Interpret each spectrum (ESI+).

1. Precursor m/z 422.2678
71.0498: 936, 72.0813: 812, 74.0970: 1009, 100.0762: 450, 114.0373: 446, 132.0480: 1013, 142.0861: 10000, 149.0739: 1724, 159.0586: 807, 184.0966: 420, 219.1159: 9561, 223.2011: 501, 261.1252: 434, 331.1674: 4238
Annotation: Small ions: 142.0861 C7H12NO2+, 72.0813 C4H10N+. Eluted at 2.6 min.

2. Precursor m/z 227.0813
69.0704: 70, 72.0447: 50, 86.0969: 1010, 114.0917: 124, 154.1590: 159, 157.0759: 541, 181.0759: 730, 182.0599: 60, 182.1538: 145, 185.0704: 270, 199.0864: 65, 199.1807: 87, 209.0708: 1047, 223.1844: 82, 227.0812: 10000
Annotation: Ion formula probably C13H11N2O2+. Confidence 0.57. Eluted at 3.1 min.
Chance of each structure for C13H10N2O2 [M+H]+: Sphecoline G, CC(=O)c1nc(O)cc2c1[nH]c1ccccc12 (6%); 9-aminoacridine-2,4-diol, Nc1c2ccccc2nc2c(O)cc(O)cc12 (4%); other (90%)
Assigned peaks: 72.0447: C3H6NO+; 157.0759: C10H9N2+ loss of C3H2O2; 181.0759: C12H9N2+ loss of CH2O2; 182.0599: C12H8NO+ loss of CH3NO; 185.0704: C11H9N2O+ loss of C2H2O; 199.0864: C12H11N2O+ loss of CO; 209.0708: C13H9N2O+ loss of H2O; 227.0812: C13H11N2O2+ (precursor)

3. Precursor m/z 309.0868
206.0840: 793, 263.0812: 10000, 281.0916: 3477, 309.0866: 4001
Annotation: [M+H]+ of C17H12N2O4, probably Flazin, O=C(O)c1cc2c([nH]c3ccccc32)c(-c2ccc(CO)o2)n1. Confidence 0.76. Eluted at 3.2 min.
Chance of each structure for C17H12N2O4 [M+H]+: Flazin, O=C(O)c1cc2c([nH]c3ccccc32)c(-c2ccc(CO)o2)n1 (76%); other (24%)
Assigned peaks: 263.0812: C16H11N2O2+ loss of CH2O2; 281.0916: C16H13N2O3+ loss of CO; 309.0866: C17H13N2O4+ (precursor)

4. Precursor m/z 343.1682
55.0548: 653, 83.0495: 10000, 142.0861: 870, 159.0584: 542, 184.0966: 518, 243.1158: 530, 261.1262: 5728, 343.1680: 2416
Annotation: Ion formula probably C16H27N2O4S+. Confidence 0.71. Eluted at 2.9 min.
Assigned peaks: 55.0548: C4H7+; 83.0495: C5H7O+; 142.0861: C7H12NO2+; 159.0584: C6H11N2OS+; 184.0966: C9H14NO3+; 243.1158: C11H19N2O2S+; 261.1262: C11H21N2O3S+ loss of C5H6O; 343.1680: C16H27N2O4S+ (precursor)

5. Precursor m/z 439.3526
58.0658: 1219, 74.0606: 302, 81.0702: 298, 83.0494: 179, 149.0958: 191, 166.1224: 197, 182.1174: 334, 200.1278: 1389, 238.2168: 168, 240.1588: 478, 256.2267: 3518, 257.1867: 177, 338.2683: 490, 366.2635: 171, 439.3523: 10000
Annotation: Tentatively CC1(C)CC2(CC(C)(C)N1)OC1(CCCCCCCCCCC1)N(CC(O)CO)C2=O (C25H46N2O4, [M+H]+). Confidence 0.62. Eluted at 3.5 min.
Chance of each structure for C25H46N2O4 [M+H]+: CC1(C)CC2(CC(C)(C)N1)OC1(CCCCCCCCCCC1)N(CC(O)CO)C2=O (62%); other (38%)
Assigned peaks: 58.0658: C3H8N+; 74.0606: C3H8NO+; 81.0702: C6H9+; 83.0494: C5H7O+; 149.0958: C10H13O+; 166.1224: C10H16NO+; 182.1174: C10H16NO2+; 200.1278: C10H18NO3+; 238.2168: C15H28NO+; 240.1588: C13H22NO3+; 256.2267: C15H30NO2+; 257.1867: C13H25N2O3+; 338.2683: C20H36NO3+; 366.2635: C21H36NO4+ loss of C4H11N; 439.3523: C25H47N2O4+ (precursor)

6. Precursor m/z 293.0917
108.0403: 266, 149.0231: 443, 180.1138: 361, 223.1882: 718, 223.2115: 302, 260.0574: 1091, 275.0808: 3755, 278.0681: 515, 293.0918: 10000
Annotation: Ion C17H13N2O3+, likely [M+H]+ of C17H12N2O3; structure open. Confidence 0.74. Eluted at 2.8 min.
Chance of each structure for C17H12N2O3 [M+H]+: 3-hydroxy-4-phenyldiazenylnaphthalene-2-carboxylic acid, O=C(O)c1cc2ccccc2c(N=Nc2ccccc2)c1O (42%); other (58%)
Assigned peaks: 149.0231: C8H5O3+; 275.0808: C17H11N2O2+ loss of H2O; 278.0681: C16H10N2O3+•; 293.0918: C17H13N2O3+ (precursor)

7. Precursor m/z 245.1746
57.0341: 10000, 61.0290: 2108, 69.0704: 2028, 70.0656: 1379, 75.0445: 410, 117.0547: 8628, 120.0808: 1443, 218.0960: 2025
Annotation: Small ions: 120.0808 C8H10N+, 117.0547 C5H9O3+, 70.0656 C4H8N+, 69.0704 C5H9+. Eluted at 3.6 min.

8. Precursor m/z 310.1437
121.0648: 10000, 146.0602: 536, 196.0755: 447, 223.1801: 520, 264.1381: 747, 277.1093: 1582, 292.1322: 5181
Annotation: Ion C19H20NO3+, likely [M+H]+ of C19H19NO3; structure open. Confidence 0.82. Eluted at 3.5 min.
Assigned peaks: 121.0648: C8H9O+; 146.0602: C9H8NO+; 196.0755: C13H10NO+; 264.1381: C18H18NO+ loss of CH2O2; 277.1093: C18H15NO2+•

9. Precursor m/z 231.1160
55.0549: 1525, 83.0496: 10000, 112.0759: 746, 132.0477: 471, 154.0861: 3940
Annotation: Ion C10H19N2O2S+, likely [M+H]+ of C10H18N2O2S; structure open. Class: Carboxylic acids and derivatives. Confidence 0.89. Eluted at 2.9 min.
Assigned peaks: 55.0549: C4H7+; 83.0496: C5H7O+; 112.0759: C6H10NO+; 132.0477: C5H10NOS+ loss of C5H9NO; 154.0861: C8H12NO2+ loss of C2H7NS

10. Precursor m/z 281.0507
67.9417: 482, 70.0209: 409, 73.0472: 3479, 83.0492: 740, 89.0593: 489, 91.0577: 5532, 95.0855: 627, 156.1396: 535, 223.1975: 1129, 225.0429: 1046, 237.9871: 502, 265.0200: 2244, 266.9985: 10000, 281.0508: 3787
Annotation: Likely siloxane background ion. Confidence 0.95. Eluted at 2.8 min.

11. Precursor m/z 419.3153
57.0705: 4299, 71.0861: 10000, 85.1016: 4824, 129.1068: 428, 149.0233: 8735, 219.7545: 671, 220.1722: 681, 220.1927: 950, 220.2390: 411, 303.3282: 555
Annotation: Ion C26H43O4+, likely [M+H]+ of C26H42O4; structure open. Class: Benzene and substituted derivatives. Confidence 0.97. Eluted at 3.7 min.
Chance of each structure for C26H42O4 [M+H]+: Diisononyl phthalate, CC(C)CCCCCCOC(=O)c1ccccc1C(=O)OCCCCCCC(C)C (30%); Bis(3,5,5-trimethylhexyl) phthalate, CC(CCOC(=O)c1ccccc1C(=O)OCCC(C)CC(C)(C)C)CC(C)(C)C (5%); bis(2,4-dimethylheptyl) benzene-1,2-dicarboxylate, CCCC(C)CC(C)COC(=O)c1ccccc1C(=O)OCC(C)CC(C)CCC (3%); other (62%)
Assigned peaks: 57.0705: C4H9+; 71.0861: C5H11+; 85.1016: C6H13+; 149.0233: C8H5O3+

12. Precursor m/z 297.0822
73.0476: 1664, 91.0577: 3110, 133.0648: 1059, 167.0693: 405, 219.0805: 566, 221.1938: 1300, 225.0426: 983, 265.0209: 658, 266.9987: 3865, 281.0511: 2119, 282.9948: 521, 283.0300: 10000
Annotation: Reads as iron adduct ion (FeC10H25O4S+). Confidence 0.68. Eluted at 2.5 min.

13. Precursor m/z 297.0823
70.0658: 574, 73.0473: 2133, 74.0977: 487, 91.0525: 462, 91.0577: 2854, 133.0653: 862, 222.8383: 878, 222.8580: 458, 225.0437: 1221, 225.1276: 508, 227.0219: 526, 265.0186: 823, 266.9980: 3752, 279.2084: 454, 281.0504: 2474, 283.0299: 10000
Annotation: Reads as iron adduct ion (FeC10H25O4S+). Confidence 0.68. Eluted at 3.0 min.

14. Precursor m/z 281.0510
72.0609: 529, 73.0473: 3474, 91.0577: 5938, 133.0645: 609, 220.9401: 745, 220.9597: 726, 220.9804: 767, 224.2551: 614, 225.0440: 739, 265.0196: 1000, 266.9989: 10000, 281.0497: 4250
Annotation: Likely siloxane background ion. Confidence 0.95. Eluted at 3.5 min.

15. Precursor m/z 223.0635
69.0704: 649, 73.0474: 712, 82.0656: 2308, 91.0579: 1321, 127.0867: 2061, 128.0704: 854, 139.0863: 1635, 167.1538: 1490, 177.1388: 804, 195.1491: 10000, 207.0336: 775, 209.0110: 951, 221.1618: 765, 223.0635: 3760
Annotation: Small ions: 82.0656 C5H8N+, 69.0704 C5H9+. Eluted at 2.6 min.

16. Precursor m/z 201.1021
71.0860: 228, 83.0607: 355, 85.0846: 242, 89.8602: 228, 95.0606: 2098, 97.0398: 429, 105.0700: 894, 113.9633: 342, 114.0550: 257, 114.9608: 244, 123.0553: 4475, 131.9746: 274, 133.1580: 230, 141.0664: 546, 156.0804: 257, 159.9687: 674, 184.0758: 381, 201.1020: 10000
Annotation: Ion C12H13N2O+, likely [M+H]+ of C12H12N2O; structure open. Confidence 0.85. Eluted at 2.6 min.
Chance of each structure for C12H12N2O [M+H]+: 3-benzyl-5-methyl-1H-pyrazin-2-one, Cc1c[nH]c(=O)c(Cc2ccccc2)n1 (14%); Cc1cnc(Cc2ccccc2)c(=O)[nH]1 (in silico) (6%); other (80%)
Assigned peaks: 83.0607: C4H7N2+; 95.0606: C5H7N2+; 97.0398: C4H5N2O+; 105.0700: C8H9+ loss of C4H4N2O; 123.0553: C6H7N2O+ loss of C6H6; 156.0804: C11H10N+ loss of CH3NO; 184.0758: C12H10NO+ loss of NH3; 201.1020: C12H13N2O+ (precursor)

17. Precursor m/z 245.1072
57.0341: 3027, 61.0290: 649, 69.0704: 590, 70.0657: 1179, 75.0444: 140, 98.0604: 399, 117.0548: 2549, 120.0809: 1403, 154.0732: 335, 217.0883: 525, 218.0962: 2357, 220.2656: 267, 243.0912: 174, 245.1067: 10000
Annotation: Composition C17H13N2+; not identified further. A better scan would help confirm this. Eluted at 3.6 min.

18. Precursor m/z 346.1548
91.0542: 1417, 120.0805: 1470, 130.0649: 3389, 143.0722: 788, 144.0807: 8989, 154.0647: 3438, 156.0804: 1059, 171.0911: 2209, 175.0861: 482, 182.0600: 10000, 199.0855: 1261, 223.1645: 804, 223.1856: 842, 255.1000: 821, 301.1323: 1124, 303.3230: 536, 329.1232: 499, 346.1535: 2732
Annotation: [M+H]+ of C21H19N3O2; a weak lead is O=C1NC(Cc2ccccc2)C(=O)N2Cc3[nH]c4ccccc4c3CC12 or something close to it. Confidence 0.61. Eluted at 3.7 min.
Chance of each structure for C21H19N3O2 [M+H]+: O=C1NC(Cc2ccccc2)C(=O)N2Cc3[nH]c4ccccc4c3CC12 (61%); OC1=NC(Cc2cc3ccccc3cn2)C(O)=NC1Cc1ccccc1 (in silico) (3%); other (36%)
Assigned peaks: 91.0542: C7H7+; 120.0805: C8H10N+; 130.0649: C9H8N+; 144.0807: C10H10N+; 154.0647: C11H8N+; 156.0804: C11H10N+; 171.0911: C11H11N2+; 175.0861: C10H11N2O+; 182.0600: C12H8NO+; 346.1535: C21H20N3O2+ (precursor)

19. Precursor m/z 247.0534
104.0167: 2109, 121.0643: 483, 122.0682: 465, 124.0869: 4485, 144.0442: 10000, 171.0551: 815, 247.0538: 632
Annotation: Ion formula probably C12H11N2O2S+. The call may need more than this one scan. Confidence 0.54. Eluted at 3.1 min.
Assigned peaks: 104.0167: C3H6NOS+; 121.0643: C8H9O+; 144.0442: C9H6NO+; 171.0551: C10H7N2O+ loss of C2H4OS; 247.0538: C12H11N2O2S+ (precursor)

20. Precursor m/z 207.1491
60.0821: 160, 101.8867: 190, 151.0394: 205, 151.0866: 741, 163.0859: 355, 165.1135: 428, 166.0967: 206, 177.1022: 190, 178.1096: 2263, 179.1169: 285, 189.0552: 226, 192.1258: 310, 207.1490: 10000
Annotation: Ion C12H19N2O+, likely [M+H]+ of C12H18N2O; structure open. Confidence 0.84. Eluted at 3.5 min.
Assigned peaks: 151.0866: C8H11N2O+ loss of C4H8; 163.0859: C9H11N2O+ loss of C3H8; 177.1022: C10H13N2O+ loss of C2H6; 178.1096: C10H14N2O+•; 192.1258: C11H16N2O+•; 207.1490: C12H19N2O+ (precursor)

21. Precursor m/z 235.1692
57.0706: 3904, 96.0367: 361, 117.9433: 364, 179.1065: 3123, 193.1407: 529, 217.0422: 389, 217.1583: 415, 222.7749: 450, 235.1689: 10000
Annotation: Tentatively 3,5-Ditert-butyl-4-hydroxybenzaldehyde, CC(C)(C)c1cc(C=O)cc(C(C)(C)C)c1O (C15H22O2, [M+H]+). Confidence 0.52. Eluted at 3.4 min.
Chance of each structure for C15H22O2 [M+H]+: 3,5-Ditert-butyl-4-hydroxybenzaldehyde, CC(C)(C)c1cc(C=O)cc(C(C)(C)C)c1O (52%); 3,5-Di-tert-butylsalicylaldehyde, CC(C)(C)c1cc(C=O)c(O)c(C(C)(C)C)c1 (4%); other (44%)
Assigned peaks: 57.0706: C4H9+; 179.1065: C11H15O2+ loss of C4H8; 217.1583: C15H21O+ loss of H2O; 235.1689: C15H23O2+ (precursor)

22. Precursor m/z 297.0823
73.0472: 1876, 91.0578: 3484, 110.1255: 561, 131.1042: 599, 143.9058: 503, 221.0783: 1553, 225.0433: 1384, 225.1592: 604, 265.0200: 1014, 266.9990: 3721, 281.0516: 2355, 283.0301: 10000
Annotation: Reads as iron adduct ion (FeC10H25O4S+). Confidence 0.68. Eluted at 3.6 min.

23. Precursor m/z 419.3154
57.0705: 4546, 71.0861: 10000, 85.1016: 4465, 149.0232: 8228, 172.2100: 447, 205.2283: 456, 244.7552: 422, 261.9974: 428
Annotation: Ion C26H43O4+, likely [M+H]+ of C26H42O4; structure open. Class: Benzene and substituted derivatives. Confidence 0.98. Eluted at 3.4 min.
Chance of each structure for C26H42O4 [M+H]+: Diisononyl phthalate, CC(C)CCCCCCOC(=O)c1ccccc1C(=O)OCCCCCCC(C)C (30%); Bis(3,5,5-trimethylhexyl) phthalate, CC(CCOC(=O)c1ccccc1C(=O)OCCC(C)CC(C)(C)C)CC(C)(C)C (5%); bis(2,4-dimethylheptyl) benzene-1,2-dicarboxylate, CCCC(C)CC(C)COC(=O)c1ccccc1C(=O)OCC(C)CC(C)CCC (3%); other (62%)
Assigned peaks: 57.0705: C4H9+; 71.0861: C5H11+; 85.1016: C6H13+; 149.0232: C8H5O3+

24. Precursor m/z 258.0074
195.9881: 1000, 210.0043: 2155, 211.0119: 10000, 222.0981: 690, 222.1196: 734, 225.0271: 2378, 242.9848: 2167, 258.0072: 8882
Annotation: Likely metal adduct ion. Confidence 0.65. Eluted at 3.6 min.

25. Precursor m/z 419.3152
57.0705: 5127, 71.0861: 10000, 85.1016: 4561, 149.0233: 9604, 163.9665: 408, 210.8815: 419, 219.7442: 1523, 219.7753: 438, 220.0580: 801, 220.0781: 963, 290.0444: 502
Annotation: Ion C26H43O4+, likely [M+H]+ of C26H42O4; structure open. Class: Benzene and substituted derivatives. Confidence 0.96. Eluted at 2.9 min.
Chance of each structure for C26H42O4 [M+H]+: Diisononyl phthalate, CC(C)CCCCCCOC(=O)c1ccccc1C(=O)OCCCCCCC(C)C (30%); Bis(3,5,5-trimethylhexyl) phthalate, CC(CCOC(=O)c1ccccc1C(=O)OCCC(C)CC(C)(C)C)CC(C)(C)C (5%); bis(2,4-dimethylheptyl) benzene-1,2-dicarboxylate, CCCC(C)CC(C)COC(=O)c1ccccc1C(=O)OCC(C)CC(C)CCC (3%); other (62%)
Assigned peaks: 57.0705: C4H9+; 71.0861: C5H11+; 85.1016: C6H13+; 149.0233: C8H5O3+

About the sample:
Sample origin: Pseudomonas donghuensis
Instrument: Q Exactive HF
Study design: Non-targeted metabolomics compares Pseudomonas donghuensis SVBP6 wild type with a mutant strain, sampled at different growth phases, to find a fungistatic metabolite. Medium-only controls and blanks are included.
Strain: SVBP6
Study: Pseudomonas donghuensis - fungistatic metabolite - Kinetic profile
